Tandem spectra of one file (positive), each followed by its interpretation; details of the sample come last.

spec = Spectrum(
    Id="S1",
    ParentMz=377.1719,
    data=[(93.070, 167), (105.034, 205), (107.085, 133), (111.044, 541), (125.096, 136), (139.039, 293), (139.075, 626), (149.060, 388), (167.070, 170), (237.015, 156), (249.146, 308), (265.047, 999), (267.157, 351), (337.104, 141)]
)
Low-mass fragments fit 167.070 C9H11O3+, 139.039 C7H7O3+, 125.096 C8H13O+, 111.044 C6H7O2+, 107.085 C8H11+, 93.070 C7H9+. Tentative formulas, best first: C22H26NaO4+ 0.09. RT 348 s.

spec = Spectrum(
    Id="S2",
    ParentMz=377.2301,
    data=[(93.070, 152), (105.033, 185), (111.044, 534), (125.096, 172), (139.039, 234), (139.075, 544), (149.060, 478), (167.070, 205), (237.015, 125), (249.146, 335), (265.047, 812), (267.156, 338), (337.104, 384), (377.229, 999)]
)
Tentative composition C20H34NaO5+. Another ion of the same compound would help confirm this. RT 348 s.
Fragment ions: 93.070 = C7H9+ | 105.033 = C7H5O+ | 111.044 = C6H7O2+ | 125.096 = C8H13O+ | 139.039 = C7H7O3+ | 139.075 = C8H11O2+ | 149.060 = C9H9O2+ | 167.070 = C9H11O3+ | 249.146 = C13H22NaO3+ | 267.156 = C13H24NaO4+ | 377.229 = C20H34NaO5+ precursor

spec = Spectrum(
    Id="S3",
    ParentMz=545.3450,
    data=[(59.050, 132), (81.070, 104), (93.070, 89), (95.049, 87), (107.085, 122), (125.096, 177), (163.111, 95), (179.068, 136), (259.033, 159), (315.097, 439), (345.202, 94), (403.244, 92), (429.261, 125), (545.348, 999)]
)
Tentative composition C30H50NaO7+. Another ion of the same compound would help confirm this. RT 347 s.
Fragment ions: 59.050 = C3H7O+ | 81.070 = C6H9+ | 93.070 = C7H9+ | 95.049 = C6H7O+ | 107.085 = C8H11+ | 125.096 = C8H13O+ | 163.111 = C11H15O+ | 179.068 = C8H12NaO3+ | 429.261 = C24H38NaO5+ | 545.348 = C30H50NaO7+ precursor

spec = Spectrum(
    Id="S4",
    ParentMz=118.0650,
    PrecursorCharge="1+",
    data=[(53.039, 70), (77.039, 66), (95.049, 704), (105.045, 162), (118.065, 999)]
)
Tentative composition C8H8N+. RT 348 s.

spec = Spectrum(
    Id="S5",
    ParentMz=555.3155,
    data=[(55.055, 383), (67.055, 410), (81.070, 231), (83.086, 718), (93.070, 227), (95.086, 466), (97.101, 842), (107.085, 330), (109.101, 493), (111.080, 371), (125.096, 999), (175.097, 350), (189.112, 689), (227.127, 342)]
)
Tentative formulas, best first: C29H47O10+ 0.74. Under C29H47O10+: assigned ions: 227.127 C12H19O4+, 189.112 C9H17O4+, 175.097 C8H15O4+, 125.096 C8H13O+, 111.080 C7H11O+, 109.101 C8H13+, 107.085 C8H11+, 97.101 C7H13+, 95.086 C7H11+, 93.070 C7H9+, 83.086 C6H11+, 81.070 C6H9+, 67.055 C5H7+, 55.055 C4H7+. RT 349 s.

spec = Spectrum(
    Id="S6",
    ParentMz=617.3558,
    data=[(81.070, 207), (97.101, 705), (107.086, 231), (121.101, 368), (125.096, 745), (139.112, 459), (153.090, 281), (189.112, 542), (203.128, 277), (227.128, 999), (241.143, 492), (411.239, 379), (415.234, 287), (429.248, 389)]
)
Tentative composition C35H50N2NaO6+. Another ion of the same compound would help confirm this. RT 348 s.
Fragment ions: 81.070 = C6H9+ | 97.101 = C7H13+ | 107.086 = C8H11+ | 121.101 = C9H13+ | 125.096 = C8H13O+ | 139.112 = C9H15O+ | 153.090 = C9H13O2+ | 189.112 = C9H17O4+ | 203.128 = C10H19O4+ | 227.128 = C12H19O4+ | 241.143 = C13H21O4+ | 411.239 = C23H34NNaO4+• | 415.234 = C25H32N2NaO2+ | 429.248 = C23H36NNaO5+•

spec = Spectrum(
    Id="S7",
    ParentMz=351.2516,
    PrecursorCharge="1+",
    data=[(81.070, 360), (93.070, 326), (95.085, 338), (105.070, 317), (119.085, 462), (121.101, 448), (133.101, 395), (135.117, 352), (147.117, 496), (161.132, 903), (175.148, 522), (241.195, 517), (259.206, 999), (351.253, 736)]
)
Probably MG 18:4, C21H34O4, as [M+H]+. RT 350 s.
Fragment ions: 81.070 = C6H9+ | 93.070 = C7H9+ | 95.085 = C7H11+ | 105.070 = C8H9+ | 119.085 = C9H11+ | 121.101 = C9H13+ | 133.101 = C10H13+ | 135.117 = C10H15+ | 147.117 = C11H15+ | 161.132 = C12H17+ | 175.148 = C13H19+ | 241.195 = C18H25+ | 259.206 = C18H27O+ (loss of C3H8O3) | 351.253 = C21H35O4+ precursor

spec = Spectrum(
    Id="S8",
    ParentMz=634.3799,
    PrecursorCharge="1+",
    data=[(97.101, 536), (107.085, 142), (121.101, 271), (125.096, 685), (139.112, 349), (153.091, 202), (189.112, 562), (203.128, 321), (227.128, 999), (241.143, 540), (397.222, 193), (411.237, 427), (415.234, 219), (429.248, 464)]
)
Tentative composition C31H56NO12+. RT 348 s.
Fragment ions: 97.101 = C7H13+ | 107.085 = C8H11+ | 121.101 = C9H13+ | 125.096 = C8H13O+ | 139.112 = C9H15O+ | 153.091 = C9H13O2+ | 189.112 = C9H17O4+ | 203.128 = C10H19O4+ | 227.128 = C12H19O4+ | 241.143 = C13H21O4+ | 397.222 = C21H33O7+ | 411.237 = C22H35O7+ | 415.234 = C21H35O8+ | 429.248 = C22H37O8+

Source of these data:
Source given for the study: environmental samples
Mass spectrometer: Q Exactive
Study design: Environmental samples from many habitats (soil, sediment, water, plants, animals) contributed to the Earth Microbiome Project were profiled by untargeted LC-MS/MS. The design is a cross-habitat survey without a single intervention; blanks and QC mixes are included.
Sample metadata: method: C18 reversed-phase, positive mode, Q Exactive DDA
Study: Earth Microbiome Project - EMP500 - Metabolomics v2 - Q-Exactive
